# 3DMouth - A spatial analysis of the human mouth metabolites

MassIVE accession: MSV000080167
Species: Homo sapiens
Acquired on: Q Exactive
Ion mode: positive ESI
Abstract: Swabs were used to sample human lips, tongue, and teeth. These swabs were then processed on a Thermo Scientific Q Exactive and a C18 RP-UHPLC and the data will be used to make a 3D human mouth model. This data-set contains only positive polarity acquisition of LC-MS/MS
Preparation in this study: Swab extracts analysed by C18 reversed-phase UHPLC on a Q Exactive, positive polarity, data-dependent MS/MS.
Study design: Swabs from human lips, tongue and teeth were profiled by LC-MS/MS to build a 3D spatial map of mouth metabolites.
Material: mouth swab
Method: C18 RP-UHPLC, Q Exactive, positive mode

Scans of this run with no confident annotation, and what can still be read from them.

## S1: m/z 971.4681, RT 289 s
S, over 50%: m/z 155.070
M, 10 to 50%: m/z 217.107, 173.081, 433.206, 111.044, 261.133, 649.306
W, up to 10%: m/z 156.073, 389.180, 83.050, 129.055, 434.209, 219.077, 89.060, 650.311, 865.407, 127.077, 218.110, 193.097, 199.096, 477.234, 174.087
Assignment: Tentative composition C44H75O23+. This ion alone may not settle the call.
Assigned peaks: 83.050 C5H7O+ | 111.044 C6H7O2+ | 129.055 C6H9O3+ | 173.081 C8H13O4+ | 217.107 C10H17O5+ | 261.133 C12H21O6+ | 389.180 C18H29O9+ | 433.206 C20H33O10+ | 649.306 C30H49O15+

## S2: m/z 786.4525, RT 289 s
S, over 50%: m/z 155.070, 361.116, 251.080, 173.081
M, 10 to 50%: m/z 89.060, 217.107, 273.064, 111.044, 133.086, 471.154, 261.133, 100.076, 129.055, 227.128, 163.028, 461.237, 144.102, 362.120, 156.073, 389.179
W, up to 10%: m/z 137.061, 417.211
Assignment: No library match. No formula scored well. Fragments with one fitting formula: 89.060 C4H9O2+. Often a marker: 89.060 (polyethylene glycol unit); isomers are possible.

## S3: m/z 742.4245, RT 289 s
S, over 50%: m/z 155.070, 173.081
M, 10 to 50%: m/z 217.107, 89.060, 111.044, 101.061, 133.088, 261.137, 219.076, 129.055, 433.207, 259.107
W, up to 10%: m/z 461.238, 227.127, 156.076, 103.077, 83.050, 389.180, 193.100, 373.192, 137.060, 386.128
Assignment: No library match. Tentative formulas, best first: C40H60N3O10+ 0.09. Fragments with one fitting formula: 103.077 C5H11O2+, 101.061 C5H9O2+, 89.060 C4H9O2+. Often a marker: 89.060 (polyethylene glycol unit); isomers are possible.

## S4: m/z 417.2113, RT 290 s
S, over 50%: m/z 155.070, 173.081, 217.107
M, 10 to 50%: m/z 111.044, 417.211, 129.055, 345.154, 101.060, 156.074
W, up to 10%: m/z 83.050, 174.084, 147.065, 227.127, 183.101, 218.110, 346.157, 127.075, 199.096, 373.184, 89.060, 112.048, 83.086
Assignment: C20H33O9+; most likely C20H32O9 as [M+H]+. No structure assigned.
Assigned peaks: 83.050 C5H7O+ | 101.060 C5H9O2+ | 111.044 C6H7O2+ | 127.075 C7H11O2+ | 129.055 C6H9O3+ | 147.065 C6H11O4+ | 173.081 C8H13O4+ | 183.101 C10H15O3+ | 217.107 C10H17O5+ | 227.127 C12H19O4+ (loss of C8H14O5) | 345.154 C16H25O8+ (loss of C4H8O) | 417.211 C20H33O9+ precursor
Candidates for C20H32O9 [M+H]+, with the chance of each: O=C1CCCCC(=O)OCCOCCOC(=O)CCCCC(=O)OCCCCO1 (in silico) (0.12) | CC1CCOC(=O)CCCCC(=O)OCCOCCOC(=O)CCCCC(=O)O1 (in silico) (0.03) | something else (0.85)

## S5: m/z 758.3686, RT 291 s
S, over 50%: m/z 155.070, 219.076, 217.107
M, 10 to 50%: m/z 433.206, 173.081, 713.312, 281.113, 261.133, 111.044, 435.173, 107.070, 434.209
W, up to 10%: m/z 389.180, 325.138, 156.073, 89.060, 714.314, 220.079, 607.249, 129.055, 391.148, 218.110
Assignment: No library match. No formula scored well. Mass differences fit C2H7N to 713.312. Fragments with one fitting formula: 107.070 C4H11O3+, 89.060 C4H9O2+.

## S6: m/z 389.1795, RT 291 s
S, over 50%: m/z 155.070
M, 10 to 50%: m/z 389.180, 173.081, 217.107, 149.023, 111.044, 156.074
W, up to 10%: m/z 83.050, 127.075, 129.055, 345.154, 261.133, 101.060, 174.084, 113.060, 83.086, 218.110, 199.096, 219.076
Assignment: [M+H]+ of C18H28O9; best candidate, uncertain: 1,4,7,14,17-pentaoxacyclotricosane-8,13,18,23-tetrone, O=C1CCCCC(=O)OCCOC(=O)CCCCC(=O)OCCOCCO1.
Assigned peaks: 83.050 C5H7O+ | 111.044 C6H7O2+ | 127.075 C7H11O2+ | 129.055 C6H9O3+ | 149.023 C8H5O3+ | 173.081 C8H13O4+ | 217.107 C10H17O5+ (loss of C8H12O4) | 261.133 C12H21O6+ (loss of C6H8O3) | 345.154 C16H25O8+ (loss of C2H4O) | 389.180 C18H29O9+ precursor
Candidates for C18H28O9 [M+H]+, with the chance of each: 1,4,7,14,17-pentaoxacyclotricosane-8,13,18,23-tetrone, O=C1CCCCC(=O)OCCOC(=O)CCCCC(=O)OCCOCCO1 (0.65) | something else (0.35)

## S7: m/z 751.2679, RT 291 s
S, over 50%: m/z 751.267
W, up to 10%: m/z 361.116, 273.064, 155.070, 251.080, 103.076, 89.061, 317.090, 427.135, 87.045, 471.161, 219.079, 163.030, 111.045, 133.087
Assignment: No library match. No formula scored well. Fragments with one fitting formula: 89.061 C4H9O2+, 87.045 C4H7O2+. Often a marker: 89.061 (polyethylene glycol unit); isomers are possible.

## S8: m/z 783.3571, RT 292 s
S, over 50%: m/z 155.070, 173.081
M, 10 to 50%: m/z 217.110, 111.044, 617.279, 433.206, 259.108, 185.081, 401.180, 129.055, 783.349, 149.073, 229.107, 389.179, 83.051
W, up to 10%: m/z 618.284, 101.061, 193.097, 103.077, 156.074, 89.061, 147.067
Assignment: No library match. No formula scored well. Fragments with one fitting formula: 103.077 C5H11O2+, 101.061 C5H9O2+, 89.061 C4H9O2+, 83.051 C5H7O+.

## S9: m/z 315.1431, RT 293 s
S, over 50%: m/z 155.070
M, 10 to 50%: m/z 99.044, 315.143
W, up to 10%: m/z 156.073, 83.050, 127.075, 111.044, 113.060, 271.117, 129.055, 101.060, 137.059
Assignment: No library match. Tentative formulas, best first: C15H23O7+ 0.62. If right, neutral C15H22O7, [M+H]+. If C15H23O7+: peaks explained: 127.075 C7H11O2+, 111.044 C6H7O2+, 99.044 C5H7O2+, 83.050 C5H7O+.

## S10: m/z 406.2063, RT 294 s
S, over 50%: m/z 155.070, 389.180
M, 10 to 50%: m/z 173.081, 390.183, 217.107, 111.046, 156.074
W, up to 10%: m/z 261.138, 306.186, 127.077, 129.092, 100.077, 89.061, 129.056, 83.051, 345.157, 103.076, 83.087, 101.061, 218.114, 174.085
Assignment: Tentatively 1,4,7,14,17-pentaoxacyclotricosane-8,13,18,23-tetrone, O=C1CCCCC(=O)OCCOC(=O)CCCCC(=O)OCCOCCO1 or a related isomer (C18H28O9, [M+NH4]+).
Assigned peaks: 83.051 C5H7O+ | 89.061 C4H9O2+ | 103.076 C5H11O2+ | 111.046 C6H7O2+ | 127.077 C7H11O2+ | 129.056 C6H9O3+ | 129.092 C7H13O2+ | 173.081 C8H13O4+ | 217.107 C10H17O5+ (loss of C8H15NO4) | 345.157 C16H25O8+ (loss of C2H7NO) | 389.180 C18H29O9+ (loss of NH3)
Candidates for C18H28O9 [M+NH4]+, with the chance of each: 1,4,7,14,17-pentaoxacyclotricosane-8,13,18,23-tetrone, O=C1CCCCC(=O)OCCOC(=O)CCCCC(=O)OCCOCCO1 (0.36) | something else (0.64)

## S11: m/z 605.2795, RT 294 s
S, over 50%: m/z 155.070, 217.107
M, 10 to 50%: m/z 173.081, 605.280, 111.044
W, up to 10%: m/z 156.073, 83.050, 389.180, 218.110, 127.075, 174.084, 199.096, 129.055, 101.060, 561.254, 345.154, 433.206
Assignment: C28H45O14+; most likely C28H44O14 as [M+H]+. No structure assigned.
Assigned peaks: 83.050 C5H7O+ | 111.044 C6H7O2+ | 127.075 C7H11O2+ | 173.081 C8H13O4+ | 217.107 C10H17O5+ | 389.180 C18H29O9+ | 605.280 C28H45O14+ precursor

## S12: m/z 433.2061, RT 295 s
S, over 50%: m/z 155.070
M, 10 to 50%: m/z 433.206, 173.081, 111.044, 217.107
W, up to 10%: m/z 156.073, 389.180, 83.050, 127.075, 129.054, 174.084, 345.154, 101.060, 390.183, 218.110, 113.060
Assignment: [M+H]+ of C20H32O10; best candidate, uncertain: 1,4,7,14,17,20-hexaoxacyclohexacosane-8,13,21,26-tetrone, O=C1CCCCC(=O)OCCOCCOC(=O)CCCCC(=O)OCCOCCO1. Likely class: Carboxylic acids and derivatives.
Assigned peaks: 83.050 C5H7O+ | 111.044 C6H7O2+ | 127.075 C7H11O2+ | 173.081 C8H13O4+ | 217.107 C10H17O5+ | 389.180 C18H29O9+ (loss of C2H4O) | 433.206 C20H33O10+ precursor
Candidates for C20H32O10 [M+H]+, with the chance of each: 1,4,7,14,17,20-hexaoxacyclohexacosane-8,13,21,26-tetrone, O=C1CCCCC(=O)OCCOCCOC(=O)CCCCC(=O)OCCOCCO1 (0.67) | something else (0.33)

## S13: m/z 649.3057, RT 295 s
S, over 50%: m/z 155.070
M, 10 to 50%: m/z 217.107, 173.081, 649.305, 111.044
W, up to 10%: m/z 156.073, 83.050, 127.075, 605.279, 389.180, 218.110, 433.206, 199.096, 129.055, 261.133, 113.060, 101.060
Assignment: Tentative composition C30H49O15+.
Assigned peaks: 83.050 C5H7O+ | 111.044 C6H7O2+ | 127.075 C7H11O2+ | 173.081 C8H13O4+ | 217.107 C10H17O5+ | 389.180 C18H29O9+ | 605.279 C28H45O14+ (loss of C2H4O) | 649.305 C30H49O15+ precursor
Candidates for C30H48O15 [M+H]+, with the chance of each: O=C1CCCCC(=O)OCCOCCOC(=O)CCCCC(=O)OCCOCCOC(=O)CCCCC(=O)OCCOCCO1 (in silico) (0.22) | something else (0.78)

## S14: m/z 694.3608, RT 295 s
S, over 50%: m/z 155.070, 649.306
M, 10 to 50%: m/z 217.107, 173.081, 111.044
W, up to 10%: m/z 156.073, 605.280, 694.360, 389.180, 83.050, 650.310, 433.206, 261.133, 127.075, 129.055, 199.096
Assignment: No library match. Tentative formulas, best first: C39H52NO10+ 0.19; C32H56NO15+ 0.15. Mass differences fit C2H7N to 649.306.

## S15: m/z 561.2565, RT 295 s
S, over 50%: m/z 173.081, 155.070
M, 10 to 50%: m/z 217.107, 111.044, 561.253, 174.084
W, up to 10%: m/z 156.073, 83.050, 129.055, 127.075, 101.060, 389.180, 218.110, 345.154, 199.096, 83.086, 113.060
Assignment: Tentative composition C26H41O13+. This ion alone may not settle the call.
Assigned peaks: 83.050 C5H7O+ | 101.060 C5H9O2+ | 111.044 C6H7O2+ | 127.075 C7H11O2+ | 129.055 C6H9O3+ | 173.081 C8H13O4+ | 217.107 C10H17O5+ | 389.180 C18H29O9+ (loss of C8H12O4) | 561.253 C26H41O13+ precursor

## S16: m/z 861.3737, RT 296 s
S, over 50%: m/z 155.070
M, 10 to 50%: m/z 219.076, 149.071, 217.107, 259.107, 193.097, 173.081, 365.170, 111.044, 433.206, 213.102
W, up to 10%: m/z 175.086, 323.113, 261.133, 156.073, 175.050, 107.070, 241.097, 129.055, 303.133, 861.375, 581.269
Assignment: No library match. No formula scored well. Fragments with one fitting formula: 107.070 C4H11O3+.

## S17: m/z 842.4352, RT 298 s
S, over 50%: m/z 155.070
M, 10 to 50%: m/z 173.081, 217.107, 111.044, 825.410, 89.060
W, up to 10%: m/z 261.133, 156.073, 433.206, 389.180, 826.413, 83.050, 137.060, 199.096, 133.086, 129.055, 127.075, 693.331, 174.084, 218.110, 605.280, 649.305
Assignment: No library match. No formula scored well. Mass differences fit NH3 to 825.410. Fragments with one fitting formula: 89.060 C4H9O2+.

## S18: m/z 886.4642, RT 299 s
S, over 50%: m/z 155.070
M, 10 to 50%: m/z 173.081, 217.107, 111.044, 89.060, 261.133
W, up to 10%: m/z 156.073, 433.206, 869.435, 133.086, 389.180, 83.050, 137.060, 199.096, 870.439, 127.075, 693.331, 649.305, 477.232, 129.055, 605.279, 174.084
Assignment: Tentative composition C40H72NO20+.
Assigned peaks: 83.050 C5H7O+ | 89.060 C4H9O2+ | 111.044 C6H7O2+ | 127.075 C7H11O2+ | 137.060 C8H9O2+ | 173.081 C8H13O4+ | 199.096 C10H15O4+ | 217.107 C10H17O5+ | 261.133 C12H21O6+ | 389.180 C18H29O9+ | 693.331 C32H53O16+ (loss of C8H19NO4) | 869.435 C40H69O20+ (loss of NH3) | 870.439 C39H68NO20+ (loss of CH4)

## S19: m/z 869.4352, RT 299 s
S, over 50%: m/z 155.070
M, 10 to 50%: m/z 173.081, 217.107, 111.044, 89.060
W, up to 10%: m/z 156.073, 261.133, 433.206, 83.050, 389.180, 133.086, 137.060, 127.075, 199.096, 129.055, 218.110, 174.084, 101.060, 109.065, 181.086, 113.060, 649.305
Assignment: Tentative composition C40H69O20+. This ion alone may not settle the call.
Assigned peaks: 83.050 C5H7O+ | 89.060 C4H9O2+ | 111.044 C6H7O2+ | 127.075 C7H11O2+ | 129.055 C6H9O3+ | 137.060 C8H9O2+ | 173.081 C8H13O4+ | 199.096 C10H15O4+ | 217.107 C10H17O5+ | 261.133 C12H21O6+ | 389.180 C18H29O9+

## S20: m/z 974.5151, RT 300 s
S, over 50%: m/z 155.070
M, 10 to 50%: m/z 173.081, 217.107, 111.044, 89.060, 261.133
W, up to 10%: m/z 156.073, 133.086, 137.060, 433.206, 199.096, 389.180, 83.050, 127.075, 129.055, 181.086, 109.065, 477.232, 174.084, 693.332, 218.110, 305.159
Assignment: Tentative composition C44H80NO22+.
Assigned peaks: 83.050 C5H7O+ | 89.060 C4H9O2+ | 111.044 C6H7O2+ | 127.075 C7H11O2+ | 129.055 C6H9O3+ | 137.060 C8H9O2+ | 173.081 C8H13O4+ | 199.096 C10H15O4+ | 217.107 C10H17O5+ | 261.133 C12H21O6+ | 389.180 C18H29O9+

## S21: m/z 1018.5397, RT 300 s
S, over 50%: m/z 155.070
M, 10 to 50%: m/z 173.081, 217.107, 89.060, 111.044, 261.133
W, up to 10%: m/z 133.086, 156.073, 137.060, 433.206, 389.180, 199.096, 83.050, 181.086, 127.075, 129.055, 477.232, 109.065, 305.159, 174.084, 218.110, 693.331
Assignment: Tentative composition C46H84NO23+.
Assigned peaks: 83.050 C5H7O+ | 89.060 C4H9O2+ | 111.044 C6H7O2+ | 127.075 C7H11O2+ | 129.055 C6H9O3+ | 137.060 C8H9O2+ | 173.081 C8H13O4+ | 181.086 C10H13O3+ | 199.096 C10H15O4+ | 217.107 C10H17O5+ | 261.133 C12H21O6+ | 389.180 C18H29O9+

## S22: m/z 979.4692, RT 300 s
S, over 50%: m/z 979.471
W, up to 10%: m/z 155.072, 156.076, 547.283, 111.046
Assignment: Tentative composition C44H76NaO22+. This ion alone may not settle the call.
Assigned peaks: 111.046 C6H7O2+ | 979.471 C44H76NaO22+ precursor
